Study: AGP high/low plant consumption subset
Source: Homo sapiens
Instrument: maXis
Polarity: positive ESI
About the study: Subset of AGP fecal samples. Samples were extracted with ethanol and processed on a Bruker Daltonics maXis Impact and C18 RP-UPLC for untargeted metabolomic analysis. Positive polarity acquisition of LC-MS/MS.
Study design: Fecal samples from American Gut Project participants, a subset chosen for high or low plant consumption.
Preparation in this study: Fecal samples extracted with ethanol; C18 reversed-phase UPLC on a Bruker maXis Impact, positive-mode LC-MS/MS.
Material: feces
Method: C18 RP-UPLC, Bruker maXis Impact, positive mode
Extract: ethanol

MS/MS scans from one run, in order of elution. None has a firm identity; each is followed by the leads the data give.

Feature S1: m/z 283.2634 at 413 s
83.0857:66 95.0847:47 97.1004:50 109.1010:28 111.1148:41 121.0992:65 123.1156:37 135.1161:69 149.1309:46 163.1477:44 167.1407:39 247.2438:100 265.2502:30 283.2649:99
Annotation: Low-mass fragments fit 97.1004 C7H13+, 95.0847 C7H11+, 83.0857 C6H11+. Formula: undetermined. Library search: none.

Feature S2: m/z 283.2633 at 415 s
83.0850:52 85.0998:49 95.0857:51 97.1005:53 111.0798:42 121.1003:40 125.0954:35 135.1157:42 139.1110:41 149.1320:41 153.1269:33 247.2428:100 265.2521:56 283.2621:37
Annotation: Precursor loses H2O to 265.2521. Assigned ions: 265.2521 C18H33O+, 97.1005 C7H13+, 95.0857 C7H11+, 83.0850 C6H11+. Composition C18H35O2+; not identified further. (p = 1.00)

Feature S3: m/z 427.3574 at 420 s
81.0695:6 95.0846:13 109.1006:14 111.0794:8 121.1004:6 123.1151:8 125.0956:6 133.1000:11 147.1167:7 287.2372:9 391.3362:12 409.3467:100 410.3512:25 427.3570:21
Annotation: Composition C29H47O2+; not identified further.

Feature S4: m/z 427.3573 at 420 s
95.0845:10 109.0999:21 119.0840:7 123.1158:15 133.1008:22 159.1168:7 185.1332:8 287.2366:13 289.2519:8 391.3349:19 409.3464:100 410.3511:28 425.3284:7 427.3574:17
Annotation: Precursor loses H2O to 409.3464, 2 H2O to 391.3349. Fragments: 133.1008 C10H13+, 109.0999 C8H13+. Composition C29H47O2+; not identified further.

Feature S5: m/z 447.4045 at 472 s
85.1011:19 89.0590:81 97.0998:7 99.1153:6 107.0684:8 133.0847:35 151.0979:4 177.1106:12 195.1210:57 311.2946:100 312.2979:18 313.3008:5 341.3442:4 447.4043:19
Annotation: Low-mass fragments fit 89.0590 C4H9O2+, 85.1011 C6H13+. Often a marker: 89.0590 (polyethylene glycol unit); isomers are possible. Formula: undetermined. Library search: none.

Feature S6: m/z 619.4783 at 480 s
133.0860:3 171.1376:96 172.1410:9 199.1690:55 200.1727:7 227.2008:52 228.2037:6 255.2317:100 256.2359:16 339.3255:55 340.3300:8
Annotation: Composition C34H67O9+; not identified further. This ion alone may not settle the call. (p = 0.93)

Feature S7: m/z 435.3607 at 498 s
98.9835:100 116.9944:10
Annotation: Tentative composition C24H52O4P+. (p = 0.51).
Structure candidates for C24H51O4P [M+H]+, most likely first: Tris(2-ethylhexyl)phosphate, CCCCC(CC)COP(=O)(OCC(CC)CCCC)OCC(CC)CCCC: 0.48; something else: 0.52

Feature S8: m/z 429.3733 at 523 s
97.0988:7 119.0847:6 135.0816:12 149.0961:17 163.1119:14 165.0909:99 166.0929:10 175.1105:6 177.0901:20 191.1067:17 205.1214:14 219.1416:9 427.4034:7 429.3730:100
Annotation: Composition C29H49O2+; not identified further. A better scan would help confirm this. (p = 0.97)

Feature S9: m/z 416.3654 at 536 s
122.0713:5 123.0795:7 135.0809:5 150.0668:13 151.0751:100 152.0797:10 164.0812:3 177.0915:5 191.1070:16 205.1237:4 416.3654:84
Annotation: Low-mass fragments fit 151.0751 C9H11O2+, 123.0795 C8H11O+. Formula: undetermined. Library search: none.

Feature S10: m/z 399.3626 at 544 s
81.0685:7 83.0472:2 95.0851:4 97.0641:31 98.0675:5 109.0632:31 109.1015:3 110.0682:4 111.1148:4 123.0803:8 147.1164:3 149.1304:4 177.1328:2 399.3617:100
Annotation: Composition C28H47O+; not identified further. A better scan would help confirm this.

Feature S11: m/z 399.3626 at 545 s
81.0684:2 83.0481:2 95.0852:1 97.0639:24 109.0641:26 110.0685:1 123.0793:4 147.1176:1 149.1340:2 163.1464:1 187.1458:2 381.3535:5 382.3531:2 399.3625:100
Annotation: [M+H]+ of C28H46O; best candidate, uncertain: campest-4-en-3-one, CC(C)C(C)CCC(C)C1CCC2C3CCC4=CC(=O)CCC4(C)C3CCC12C. Class: Steroids and steroid derivatives. (p = 0.69).
Structure candidates for C28H46O [M+H]+, most likely first: campest-4-en-3-one, CC(C)C(C)CCC(C)C1CCC2C3CCC4=CC(=O)CCC4(C)C3CCC12C: 0.69; CCC(C)CCCC(C)C1CCC2C3CCC4=CC(=O)CCC4(C)C3CCC12C: 0.03; something else: 0.28

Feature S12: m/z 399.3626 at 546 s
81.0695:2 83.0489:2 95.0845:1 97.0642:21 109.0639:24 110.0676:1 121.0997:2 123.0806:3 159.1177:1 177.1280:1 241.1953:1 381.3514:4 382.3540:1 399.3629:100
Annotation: Precursor loses H2O to 381.3514. Low-mass fragments fit 97.0642 C6H9O+, 83.0489 C5H7O+, 81.0695 C6H9+. Candidate ion formulas, none certain: C28H47O+ (score 0.95, explains 49%). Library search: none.

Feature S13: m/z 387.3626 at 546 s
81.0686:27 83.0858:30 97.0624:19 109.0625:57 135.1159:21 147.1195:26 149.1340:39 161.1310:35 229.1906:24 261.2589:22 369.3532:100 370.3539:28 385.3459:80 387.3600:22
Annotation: Composition C27H47O+; not identified further. A better scan would help confirm this.

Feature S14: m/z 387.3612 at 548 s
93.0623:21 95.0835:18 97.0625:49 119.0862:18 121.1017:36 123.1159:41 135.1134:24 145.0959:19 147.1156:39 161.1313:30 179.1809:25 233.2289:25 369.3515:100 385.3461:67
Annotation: Fragment formulas: 161.1313 C12H17+, 147.1156 C11H15+, 123.1159 C9H15+. Composition C27H47O+; not identified further.

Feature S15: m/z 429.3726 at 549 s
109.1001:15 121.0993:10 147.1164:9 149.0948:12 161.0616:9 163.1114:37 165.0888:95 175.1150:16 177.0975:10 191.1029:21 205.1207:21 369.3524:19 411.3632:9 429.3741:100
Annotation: Low-mass fragments fit 163.1114 C11H15O+, 147.1164 C11H15+, 109.1001 C8H13+. Formula: undetermined. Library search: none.

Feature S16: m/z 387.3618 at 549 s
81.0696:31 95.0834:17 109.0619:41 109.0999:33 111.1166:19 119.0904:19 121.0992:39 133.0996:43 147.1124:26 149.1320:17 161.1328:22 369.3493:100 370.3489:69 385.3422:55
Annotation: Precursor loses H2O to 369.3493. Composition C27H47O+; not identified further. Much of the strong signal is not assigned to this ion.

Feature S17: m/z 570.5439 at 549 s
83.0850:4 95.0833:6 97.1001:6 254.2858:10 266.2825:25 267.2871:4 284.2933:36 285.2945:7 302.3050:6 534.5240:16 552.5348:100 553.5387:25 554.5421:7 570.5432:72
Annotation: Composition C35H72NO4+; not identified further.

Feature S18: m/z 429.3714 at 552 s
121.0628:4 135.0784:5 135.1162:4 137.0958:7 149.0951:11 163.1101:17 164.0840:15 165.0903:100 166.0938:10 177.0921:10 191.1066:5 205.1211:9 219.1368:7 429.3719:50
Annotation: Composition C29H49O2+; not identified further. A better scan would help confirm this. (p = 0.95)

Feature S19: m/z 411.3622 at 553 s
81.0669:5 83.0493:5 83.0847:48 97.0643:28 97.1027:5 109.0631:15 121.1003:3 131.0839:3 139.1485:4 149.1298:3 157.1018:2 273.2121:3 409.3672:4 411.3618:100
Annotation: Tentative composition C29H47O+. A better scan would help confirm this. (p = 0.69).
Structure candidates for C29H46O [M+H]+, most likely first: Stigmasta-4,22-dien-3-one, CCC(C=CC(C)C1CCC2C3CCC4=CC(=O)CCC4(C)C3CCC12C)C(C)C: 0.12; CCC(=CCC(C)C)C(C)C1CCC2C3CCC4=CC(=O)CCC4(C)C3CCC12C: 0.05; C=C(CCC(C)C1CCC2C3CCC4=CC(=O)CCC4(C)C3CCC12C)C(C)(C)C: 0.04; Stigmasta-4,6-dien-3-one, CCC(CCC(C)C1CCC2C3C=CC4=CC(=O)CCC4(C)C3CCC12C)C(C)C: 0.03; something else: 0.76

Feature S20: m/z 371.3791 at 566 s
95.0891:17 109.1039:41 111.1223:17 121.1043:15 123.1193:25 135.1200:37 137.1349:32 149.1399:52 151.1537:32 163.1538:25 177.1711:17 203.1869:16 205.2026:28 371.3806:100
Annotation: Formula: undetermined. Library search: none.

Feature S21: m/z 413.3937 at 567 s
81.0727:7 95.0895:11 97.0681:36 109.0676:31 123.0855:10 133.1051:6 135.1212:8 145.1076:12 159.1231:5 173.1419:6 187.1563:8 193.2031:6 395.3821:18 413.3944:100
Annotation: Precursor loses H2O to 395.3821. Low-mass fragments fit 159.1231 C6H15N4O+, 145.1076 C5H13N4O+. Formula: undetermined. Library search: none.

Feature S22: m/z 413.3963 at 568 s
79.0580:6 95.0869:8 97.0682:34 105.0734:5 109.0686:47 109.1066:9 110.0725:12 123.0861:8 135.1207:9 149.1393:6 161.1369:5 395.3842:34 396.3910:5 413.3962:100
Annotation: Precursor loses H2O to 395.3842. Low-mass fragments fit 149.1393 C5H17N4O+. Formula: undetermined. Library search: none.

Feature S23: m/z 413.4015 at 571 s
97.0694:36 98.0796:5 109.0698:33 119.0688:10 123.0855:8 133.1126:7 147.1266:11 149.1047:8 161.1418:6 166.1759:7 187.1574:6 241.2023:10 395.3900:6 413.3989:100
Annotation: Precursor loses H2O to 395.3900. Formula: undetermined. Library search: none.

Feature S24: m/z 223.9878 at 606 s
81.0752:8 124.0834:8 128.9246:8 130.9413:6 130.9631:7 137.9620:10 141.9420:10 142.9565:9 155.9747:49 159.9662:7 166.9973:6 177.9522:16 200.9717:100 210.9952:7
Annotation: Likely inorganic or metal-containing ion. A better scan would help confirm this. (p = 0.78)

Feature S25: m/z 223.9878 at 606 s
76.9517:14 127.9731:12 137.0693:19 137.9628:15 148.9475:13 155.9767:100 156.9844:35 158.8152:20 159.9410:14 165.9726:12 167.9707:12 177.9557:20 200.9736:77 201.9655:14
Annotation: Likely inorganic or metal-containing ion. A better scan would help confirm this. (p = 0.78)

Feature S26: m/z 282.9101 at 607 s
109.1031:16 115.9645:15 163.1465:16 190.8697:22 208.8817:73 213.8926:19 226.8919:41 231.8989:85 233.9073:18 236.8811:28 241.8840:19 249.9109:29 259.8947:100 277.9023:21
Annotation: Likely inorganic or metal-containing ion. (p = 0.65)

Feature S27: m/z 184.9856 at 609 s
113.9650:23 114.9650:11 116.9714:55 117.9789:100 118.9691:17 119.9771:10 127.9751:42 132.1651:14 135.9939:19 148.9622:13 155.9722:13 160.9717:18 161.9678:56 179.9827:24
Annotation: Likely inorganic or metal-containing ion. (p = 0.80)

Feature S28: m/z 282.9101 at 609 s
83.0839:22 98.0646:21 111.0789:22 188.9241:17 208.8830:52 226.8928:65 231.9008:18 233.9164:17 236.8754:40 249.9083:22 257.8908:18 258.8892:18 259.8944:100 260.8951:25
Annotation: Likely inorganic or metal-containing ion. (p = 0.65)

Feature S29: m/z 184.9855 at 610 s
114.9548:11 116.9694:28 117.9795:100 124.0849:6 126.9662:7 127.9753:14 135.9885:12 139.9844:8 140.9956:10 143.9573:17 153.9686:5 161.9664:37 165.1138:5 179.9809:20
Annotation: Likely inorganic or metal-containing ion. (p = 0.80)
